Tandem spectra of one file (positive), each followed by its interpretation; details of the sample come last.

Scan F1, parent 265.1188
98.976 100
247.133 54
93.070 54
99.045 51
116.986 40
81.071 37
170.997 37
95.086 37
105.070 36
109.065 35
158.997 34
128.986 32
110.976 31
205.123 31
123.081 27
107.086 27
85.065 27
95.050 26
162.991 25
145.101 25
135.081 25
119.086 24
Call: Ion formula C13H17N2O4+; adduct and structure open. This scan alone may not settle the call. Estimated probability 0.91. Eluted at 34 s.

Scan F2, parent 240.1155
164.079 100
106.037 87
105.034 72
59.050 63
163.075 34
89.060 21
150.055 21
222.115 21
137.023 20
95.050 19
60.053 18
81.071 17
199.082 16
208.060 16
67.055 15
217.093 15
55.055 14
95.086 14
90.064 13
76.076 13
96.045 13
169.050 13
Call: Low-mass fragments fit 95.086 C7H11+, 95.050 C6H7O+, 81.071 C6H9+, 76.076 C3H10NO+, 67.055 C5H7+, 59.050 C3H7O+, 55.055 C4H7+. No confident formula. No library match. Eluted at 35 s.

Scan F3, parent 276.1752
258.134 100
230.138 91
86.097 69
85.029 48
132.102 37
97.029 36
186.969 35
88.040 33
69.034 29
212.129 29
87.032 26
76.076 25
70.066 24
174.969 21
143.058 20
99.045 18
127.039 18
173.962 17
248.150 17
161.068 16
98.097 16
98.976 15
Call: Reads as inorganic or metal-containing ion. This scan alone may not settle the call. Estimated probability 0.78. Eluted at 26 s.

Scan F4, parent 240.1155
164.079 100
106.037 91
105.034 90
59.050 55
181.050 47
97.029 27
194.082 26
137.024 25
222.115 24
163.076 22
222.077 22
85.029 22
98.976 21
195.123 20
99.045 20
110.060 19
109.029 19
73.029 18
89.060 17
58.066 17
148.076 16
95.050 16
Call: Reads as metal adduct ion. This scan alone may not settle the call. Estimated probability 0.69. Eluted at 27 s.

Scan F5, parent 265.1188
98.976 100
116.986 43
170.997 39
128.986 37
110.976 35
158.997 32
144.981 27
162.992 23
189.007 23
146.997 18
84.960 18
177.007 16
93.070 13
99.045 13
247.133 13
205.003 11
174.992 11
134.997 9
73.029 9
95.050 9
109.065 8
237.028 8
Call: Reads as calcium adduct ion (CaC7H21N4O4+). Estimated probability 0.87. Eluted at 26 s.

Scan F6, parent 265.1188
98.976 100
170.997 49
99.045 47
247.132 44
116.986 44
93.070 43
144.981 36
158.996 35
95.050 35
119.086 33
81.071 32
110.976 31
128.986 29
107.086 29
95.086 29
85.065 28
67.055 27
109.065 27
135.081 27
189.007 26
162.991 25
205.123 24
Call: Ion formula C13H17N2O4+; adduct and structure open. This scan alone may not settle the call. Estimated probability 0.91. Eluted at 33 s.

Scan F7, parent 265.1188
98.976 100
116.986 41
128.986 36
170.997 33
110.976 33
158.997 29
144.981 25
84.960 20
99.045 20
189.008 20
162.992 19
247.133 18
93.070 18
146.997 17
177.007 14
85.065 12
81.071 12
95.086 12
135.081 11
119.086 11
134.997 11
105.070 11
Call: Ion formula C13H17N2O4+; adduct and structure open. This scan alone may not settle the call. Much of the strong signal is not assigned to this ion. Eluted at 28 s.

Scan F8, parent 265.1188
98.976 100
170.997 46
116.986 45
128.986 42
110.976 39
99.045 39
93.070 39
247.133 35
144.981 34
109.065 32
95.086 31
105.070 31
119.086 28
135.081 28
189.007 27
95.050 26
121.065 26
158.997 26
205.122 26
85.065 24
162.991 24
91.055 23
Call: Ion formula C13H17N2O4+; adduct and structure open. This scan alone may not settle the call. Estimated probability 0.91. Eluted at 32 s.

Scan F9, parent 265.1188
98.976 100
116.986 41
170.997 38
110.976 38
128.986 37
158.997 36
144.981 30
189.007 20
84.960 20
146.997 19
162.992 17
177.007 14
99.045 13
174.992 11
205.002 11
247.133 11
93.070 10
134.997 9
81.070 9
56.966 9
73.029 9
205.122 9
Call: Reads as calcium adduct ion (CaC7H21N4O4+). Estimated probability 0.87. Eluted at 26 s.

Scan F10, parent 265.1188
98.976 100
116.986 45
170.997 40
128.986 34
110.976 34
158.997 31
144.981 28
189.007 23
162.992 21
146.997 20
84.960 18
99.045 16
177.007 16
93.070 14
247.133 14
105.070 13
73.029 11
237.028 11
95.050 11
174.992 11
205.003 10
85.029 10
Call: Ion formula C13H17N2O4+; adduct and structure open. This scan alone may not settle the call. Much of the strong signal is not assigned to this ion. Eluted at 27 s.

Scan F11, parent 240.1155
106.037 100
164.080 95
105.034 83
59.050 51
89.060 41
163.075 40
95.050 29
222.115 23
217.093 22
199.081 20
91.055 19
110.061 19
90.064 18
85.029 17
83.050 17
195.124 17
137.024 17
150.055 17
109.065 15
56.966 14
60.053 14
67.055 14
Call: Low-mass fragments fit 91.055 C7H7+, 83.050 C5H7O+, 67.055 C5H7+, 59.050 C3H7O+. No confident formula. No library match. Eluted at 33 s.

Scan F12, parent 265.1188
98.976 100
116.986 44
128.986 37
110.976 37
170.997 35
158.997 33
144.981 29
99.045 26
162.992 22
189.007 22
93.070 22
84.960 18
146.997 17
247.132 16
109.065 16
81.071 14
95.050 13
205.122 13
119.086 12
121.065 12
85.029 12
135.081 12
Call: Ion formula C13H17N2O4+; adduct and structure open. This scan alone may not settle the call. Much of the strong signal is not assigned to this ion. Eluted at 29 s.

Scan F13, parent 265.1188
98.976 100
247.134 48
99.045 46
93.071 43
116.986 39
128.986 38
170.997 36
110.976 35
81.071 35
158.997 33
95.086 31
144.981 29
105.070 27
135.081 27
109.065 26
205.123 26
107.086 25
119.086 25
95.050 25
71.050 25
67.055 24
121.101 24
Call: Ion formula C13H17N2O4+; adduct and structure open. This scan alone may not settle the call. Estimated probability 0.91. Eluted at 33 s.

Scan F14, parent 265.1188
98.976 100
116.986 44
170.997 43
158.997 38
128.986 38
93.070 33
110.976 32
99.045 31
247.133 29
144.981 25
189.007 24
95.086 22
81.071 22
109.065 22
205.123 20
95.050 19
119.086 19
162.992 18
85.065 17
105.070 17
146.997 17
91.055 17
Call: Ion formula C13H17N2O4+; adduct and structure open. This scan alone may not settle the call. Eluted at 30 s.

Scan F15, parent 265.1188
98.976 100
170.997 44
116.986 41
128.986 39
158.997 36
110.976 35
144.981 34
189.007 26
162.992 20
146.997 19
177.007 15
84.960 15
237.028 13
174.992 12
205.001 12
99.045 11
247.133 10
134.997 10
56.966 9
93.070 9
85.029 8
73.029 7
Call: Reads as calcium adduct ion (CaC7H21N4O4+). Estimated probability 0.87. Eluted at 25 s.

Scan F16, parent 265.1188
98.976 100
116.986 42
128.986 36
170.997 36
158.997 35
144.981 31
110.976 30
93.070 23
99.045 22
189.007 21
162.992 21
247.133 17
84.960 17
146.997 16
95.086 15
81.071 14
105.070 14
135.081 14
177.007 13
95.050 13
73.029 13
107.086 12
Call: Ion formula C13H17N2O4+; adduct and structure open. This scan alone may not settle the call. Much of the strong signal is not assigned to this ion. Eluted at 28 s.

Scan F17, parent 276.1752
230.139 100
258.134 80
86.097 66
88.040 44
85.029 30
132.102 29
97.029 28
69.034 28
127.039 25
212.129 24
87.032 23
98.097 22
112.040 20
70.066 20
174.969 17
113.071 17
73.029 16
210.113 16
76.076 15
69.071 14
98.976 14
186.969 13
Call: Reads as inorganic or metal-containing ion. This scan alone may not settle the call. Estimated probability 0.78. Eluted at 25 s.

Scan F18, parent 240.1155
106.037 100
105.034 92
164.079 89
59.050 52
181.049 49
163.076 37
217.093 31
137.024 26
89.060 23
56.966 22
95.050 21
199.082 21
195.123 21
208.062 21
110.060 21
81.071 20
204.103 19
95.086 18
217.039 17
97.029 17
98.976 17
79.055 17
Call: Reads as metal adduct ion. This scan alone may not settle the call. Estimated probability 0.69. Eluted at 29 s.

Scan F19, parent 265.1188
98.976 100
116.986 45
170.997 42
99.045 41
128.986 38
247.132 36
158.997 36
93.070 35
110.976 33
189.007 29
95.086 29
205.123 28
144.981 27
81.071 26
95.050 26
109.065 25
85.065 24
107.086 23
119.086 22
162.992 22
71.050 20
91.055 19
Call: Ion formula C13H17N2O4+; adduct and structure open. This scan alone may not settle the call. Estimated probability 0.91. Eluted at 32 s.

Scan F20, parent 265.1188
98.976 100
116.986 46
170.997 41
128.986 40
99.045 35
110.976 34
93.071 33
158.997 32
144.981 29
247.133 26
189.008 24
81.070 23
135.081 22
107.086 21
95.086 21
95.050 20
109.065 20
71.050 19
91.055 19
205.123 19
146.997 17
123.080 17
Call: Ion formula C13H17N2O4+; adduct and structure open. This scan alone may not settle the call. Eluted at 30 s.

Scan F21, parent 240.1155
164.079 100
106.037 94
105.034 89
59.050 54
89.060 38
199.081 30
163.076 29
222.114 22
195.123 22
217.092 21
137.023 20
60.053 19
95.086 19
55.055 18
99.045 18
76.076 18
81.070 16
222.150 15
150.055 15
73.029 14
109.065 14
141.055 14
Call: Low-mass fragments fit 95.086 C7H11+, 81.070 C6H9+, 76.076 C3H10NO+, 59.050 C3H7O+, 55.055 C4H7+. No confident formula. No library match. Eluted at 33 s.

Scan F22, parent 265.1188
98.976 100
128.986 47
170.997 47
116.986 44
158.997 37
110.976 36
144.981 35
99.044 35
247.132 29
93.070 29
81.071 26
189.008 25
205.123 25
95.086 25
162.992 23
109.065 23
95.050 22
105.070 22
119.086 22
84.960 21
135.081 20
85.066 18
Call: Ion formula C13H17N2O4+; adduct and structure open. This scan alone may not settle the call. Estimated probability 0.91. Eluted at 31 s.

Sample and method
Source given for the study: chemicals
Mass spectrometer: Q Exactive Plus
Study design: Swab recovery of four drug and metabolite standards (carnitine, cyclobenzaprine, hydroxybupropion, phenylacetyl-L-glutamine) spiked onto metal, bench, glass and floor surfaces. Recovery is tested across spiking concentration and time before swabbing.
Time: 10080 min
Material: carnitine
Setting: Bench surface
Dose: 0.1 uM
Study: Swabbing Project Massive Documents data
